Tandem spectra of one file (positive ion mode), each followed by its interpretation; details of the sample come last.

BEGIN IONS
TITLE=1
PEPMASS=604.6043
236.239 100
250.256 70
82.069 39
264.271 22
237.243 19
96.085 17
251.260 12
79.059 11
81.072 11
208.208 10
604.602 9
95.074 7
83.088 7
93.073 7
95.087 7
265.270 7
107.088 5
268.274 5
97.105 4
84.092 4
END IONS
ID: Tentative composition C40H78NO2+. This ion alone may not settle the call. RT = 491 s

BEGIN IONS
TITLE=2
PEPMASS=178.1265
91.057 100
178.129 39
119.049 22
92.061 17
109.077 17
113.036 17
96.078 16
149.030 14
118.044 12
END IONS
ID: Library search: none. Ranked ion formulas (unconfirmed): C8H20NOS+ (score 0.22, explains 46%). RT = 528 s

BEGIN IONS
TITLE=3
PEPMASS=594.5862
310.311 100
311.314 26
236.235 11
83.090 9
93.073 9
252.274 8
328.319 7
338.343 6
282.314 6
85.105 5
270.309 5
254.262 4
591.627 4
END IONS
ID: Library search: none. Ranked ion formulas (unconfirmed): C38H76NO3+ (score 0.13, explains 30%). RT = 512 s

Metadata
Organism or sample type: Mus musculus
Instrument: maXis
Sample: material: ear tissue
Dataset: Molecular changes associated with cutaneous leishmaniasis
